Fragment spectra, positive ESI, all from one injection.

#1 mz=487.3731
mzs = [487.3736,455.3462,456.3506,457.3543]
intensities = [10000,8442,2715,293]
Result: Precursor loses CH4O to 455.3462. Candidate ion formulas, none certain: C26H51N2O6+ (score 0.21, explains 94%). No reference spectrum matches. RT 8.8 min.

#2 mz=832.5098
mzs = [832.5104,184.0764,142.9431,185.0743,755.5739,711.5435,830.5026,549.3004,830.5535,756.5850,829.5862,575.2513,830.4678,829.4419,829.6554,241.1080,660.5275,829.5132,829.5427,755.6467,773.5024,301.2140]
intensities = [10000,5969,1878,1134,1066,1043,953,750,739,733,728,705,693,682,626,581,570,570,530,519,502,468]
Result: Ion formula probably C46H75NO10P+. RT 9.2 min.

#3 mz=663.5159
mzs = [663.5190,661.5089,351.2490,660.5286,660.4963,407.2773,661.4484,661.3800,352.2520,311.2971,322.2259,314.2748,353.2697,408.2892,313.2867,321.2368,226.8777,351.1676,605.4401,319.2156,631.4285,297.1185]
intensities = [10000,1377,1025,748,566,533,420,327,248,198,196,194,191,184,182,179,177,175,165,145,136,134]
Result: Ion formula probably C38H72NaO7+. A better scan would help confirm this. RT 9.1 min.

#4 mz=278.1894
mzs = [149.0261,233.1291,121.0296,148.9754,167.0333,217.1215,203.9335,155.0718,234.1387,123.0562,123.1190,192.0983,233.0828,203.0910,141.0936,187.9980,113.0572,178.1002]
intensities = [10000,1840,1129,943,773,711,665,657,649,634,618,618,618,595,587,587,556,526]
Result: Candidate ion formulas, none certain: C20H24N+ (score 0.28, explains 27%). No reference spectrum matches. RT 13.5 min.

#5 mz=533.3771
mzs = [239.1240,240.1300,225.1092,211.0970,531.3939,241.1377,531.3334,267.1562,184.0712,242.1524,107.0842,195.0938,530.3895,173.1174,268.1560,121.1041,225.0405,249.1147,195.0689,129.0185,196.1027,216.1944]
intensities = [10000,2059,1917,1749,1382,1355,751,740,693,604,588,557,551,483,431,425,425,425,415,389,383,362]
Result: Candidate ion formulas, none certain: C27H53N2O8+ (score 0.09, explains 79%). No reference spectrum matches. RT 8.6 min.

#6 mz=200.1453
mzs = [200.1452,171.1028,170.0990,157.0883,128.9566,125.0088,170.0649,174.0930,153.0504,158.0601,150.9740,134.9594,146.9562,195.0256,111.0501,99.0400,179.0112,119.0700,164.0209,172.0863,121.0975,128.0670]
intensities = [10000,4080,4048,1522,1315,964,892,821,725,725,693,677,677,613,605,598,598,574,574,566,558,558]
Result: No formula scored well. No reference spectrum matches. RT 12.9 min.

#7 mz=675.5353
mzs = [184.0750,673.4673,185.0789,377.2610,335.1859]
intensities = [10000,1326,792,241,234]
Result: Likely the lipid SM 32:1;O2 (C37H75N2O6P, [M+H]+). RT 8.6 min.
Peak assignments: 184.0750: C12H10NO+

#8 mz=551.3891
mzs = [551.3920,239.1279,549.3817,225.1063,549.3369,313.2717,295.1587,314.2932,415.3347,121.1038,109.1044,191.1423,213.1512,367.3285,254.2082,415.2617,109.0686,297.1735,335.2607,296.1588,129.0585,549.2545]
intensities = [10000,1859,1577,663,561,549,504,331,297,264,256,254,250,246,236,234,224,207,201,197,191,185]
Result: Ion formula probably C30H56NaO7+. This ion alone may not settle the call. RT 8.4 min.

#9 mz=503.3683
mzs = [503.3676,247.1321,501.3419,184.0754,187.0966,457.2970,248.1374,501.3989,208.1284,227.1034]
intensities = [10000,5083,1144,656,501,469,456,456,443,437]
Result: Candidate ion formulas, none certain: C26H51N2O7+ (score 0.09, explains 70%). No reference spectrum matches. RT 8.7 min.

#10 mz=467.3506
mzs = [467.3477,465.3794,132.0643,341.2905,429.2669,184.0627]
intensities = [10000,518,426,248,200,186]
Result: Ion formula probably C26H47N2O5+. This ion alone may not settle the call. RT 8.7 min.
Peak assignments: 132.0643: C5H10NO3+; 467.3477: C26H47N2O5+ precursor

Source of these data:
Source given for the study: animalia
MS platform: maXis
Preparation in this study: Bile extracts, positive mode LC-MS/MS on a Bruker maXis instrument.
Method: positive mode LC-MS/MS, maXis
Material: bile
Study: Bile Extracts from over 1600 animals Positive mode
